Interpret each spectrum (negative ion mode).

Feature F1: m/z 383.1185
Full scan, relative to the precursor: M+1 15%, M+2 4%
191.0548;100 [C7H11O6- loss of C7H12O6]
Call: Tentative composition C14H23O12-. A better scan would help confirm this. Retention time: 614 s. Collision energy 30.

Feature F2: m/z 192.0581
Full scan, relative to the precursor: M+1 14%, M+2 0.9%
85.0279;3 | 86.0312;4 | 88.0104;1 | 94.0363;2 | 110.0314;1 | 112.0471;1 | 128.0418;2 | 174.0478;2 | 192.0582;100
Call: Tentative composition C7H11O6-. The selected precursor is its M+1 isotope peak. Retention time: 615 s. Collision energy 30.

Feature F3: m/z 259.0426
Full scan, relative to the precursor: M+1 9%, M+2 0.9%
180.9980;2 | 191.0345;2 | 191.0548;100 [C7H11O6- loss of CHNaO2] | 195.0137;2 | 231.0345;12
Call: [M-H+HCOONa]- of C7H12O6; best candidate, uncertain: Quinic acid, O=C(O)C1(O)CC(O)C(O)C(O)C1. Class: Organooxygen compounds. Another ion of the same compound would help confirm this. Retention time: 613 s. Collision energy 30.

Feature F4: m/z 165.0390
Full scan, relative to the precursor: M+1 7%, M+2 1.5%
58.9965;2 | 59.0123;4 [C2H3O2- acetate or sugar cross-ring ion] | 71.0122;3 | 72.9915;2 | 75.0072;100 [C2H3O3- loss of C3H6O3] | 87.0071;3 | 96.9682;3 | 99.0073;3 | 101.0226;3 | 129.0180;13 [C5H5O4- loss of 2 H2O] | 136.9389;3 | 144.1156;3 | 147.0285;12 [C5H7O5- loss of H2O] | 165.0391;80 [C5H9O6- precursor]
Call: [M-H]- of C5H10O6, probably Xylonic acid, O=C(O)C(O)C(O)C(O)CO. Class: Organooxygen compounds. Retention time: 612 s. Collision energy 30.
Candidates for C5H10O6 [M-H]-, with the chance of each: Xylonic acid, O=C(O)C(O)C(O)C(O)CO 77% | none of these 23%

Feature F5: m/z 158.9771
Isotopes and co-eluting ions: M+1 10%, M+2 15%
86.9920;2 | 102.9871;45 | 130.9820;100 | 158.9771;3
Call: Likely magnesium adduct ion: MgC3H3O6-. Retention time: 615 s. Collision energy 30.

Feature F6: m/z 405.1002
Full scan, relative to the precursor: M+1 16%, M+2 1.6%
191.0548;100 [C7H11O6-] | 198.0749;4 | 405.1004;33 [C14H22NaO12- precursor]
Call: Tentative composition C14H22NaO12-. Another ion of the same compound would help confirm this. Retention time: 615 s. Collision energy 30.

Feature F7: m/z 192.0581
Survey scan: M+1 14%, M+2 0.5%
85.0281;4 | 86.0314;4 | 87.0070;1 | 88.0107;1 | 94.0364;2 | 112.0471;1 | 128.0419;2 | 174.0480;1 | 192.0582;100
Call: Tentative composition C7H11O6-. The selected precursor is its M+1 isotope peak. Retention time: 612 s. Collision energy 30.

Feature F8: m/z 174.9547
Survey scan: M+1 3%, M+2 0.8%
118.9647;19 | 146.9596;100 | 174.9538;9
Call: Likely calcium adduct ion: CaC3H3O6-. Retention time: 615 s. Collision energy 30.

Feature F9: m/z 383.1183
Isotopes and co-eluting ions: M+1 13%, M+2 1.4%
65.0331;3 | 75.9206;2 | 109.0208;2 | 137.9736;2 | 184.0847;3 | 191.0548;100 [C7H11O6- loss of C7H12O6] | 231.1837;3 | 375.2436;3
Call: Tentative composition C14H23O12-. A better scan would help confirm this. Retention time: 611 s. Collision energy 30.

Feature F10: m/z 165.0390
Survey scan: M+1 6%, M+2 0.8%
57.0330;3 | 59.0122;9 | 71.0121;2 | 72.9916;3 | 75.0072;100 [C2H3O3- loss of C3H6O3] | 85.0280;3 | 87.0070;3 | 96.9682;3 | 99.0071;3 | 121.0284;3 | 129.0175;15 [C5H5O4- loss of 2 H2O] | 147.0285;13 [C5H7O5- loss of H2O] | 165.0390;82 [C5H9O6- precursor]
Call: [M-H]- of C5H10O6, probably Xylonic acid, O=C(O)C(O)C(O)C(O)CO. Class: Organooxygen compounds. Retention time: 616 s. Collision energy 30.
Candidates for C5H10O6 [M-H]-, with the chance of each: Xylonic acid, O=C(O)C(O)C(O)C(O)CO 79% | none of these 21%

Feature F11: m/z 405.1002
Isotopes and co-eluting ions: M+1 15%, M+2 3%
191.0548;100 [C7H11O6-] | 405.1001;32 [C14H22NaO12- precursor]
Call: Tentative composition C14H22NaO12-. Another ion of the same compound would help confirm this. Retention time: 618 s. Collision energy 30.

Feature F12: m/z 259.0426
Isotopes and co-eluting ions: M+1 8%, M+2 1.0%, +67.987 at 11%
191.0547;100 [C7H11O6- loss of CHNaO2] | 195.0137;2 | 231.0351;7
Call: [M-H+HCOONa]- of C7H12O6; best candidate, uncertain: Quinic acid, O=C(O)C1(O)CC(O)C(O)C(O)C1. Class: Organooxygen compounds. Another ion of the same compound would help confirm this. Retention time: 616 s. Collision energy 30.

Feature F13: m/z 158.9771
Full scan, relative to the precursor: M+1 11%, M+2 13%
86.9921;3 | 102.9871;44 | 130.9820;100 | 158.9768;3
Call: Likely magnesium adduct ion: MgC3H3O6-. Retention time: 612 s. Collision energy 30.

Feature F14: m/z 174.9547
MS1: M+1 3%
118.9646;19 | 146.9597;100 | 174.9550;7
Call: Likely inorganic or metal-containing ion. A better scan would help confirm this. Retention time: 612 s. Collision energy 30.

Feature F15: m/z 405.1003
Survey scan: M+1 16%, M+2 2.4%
191.0346;2 | 191.0548;100 [C7H11O6-] | 405.1004;36 [C14H22NaO12- precursor]
Call: Tentative composition C14H22NaO12-. Another ion of the same compound would help confirm this. Retention time: 611 s. Collision energy 30.

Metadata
Sample origin: Homo sapiens
Acquired on: Thermo Q Exactive Plus Orbitrap
Material: jejunum lumen supernatant
Time: time point 15
Method: HILIC, negative mode
This injection: factor: Time point 15
Title: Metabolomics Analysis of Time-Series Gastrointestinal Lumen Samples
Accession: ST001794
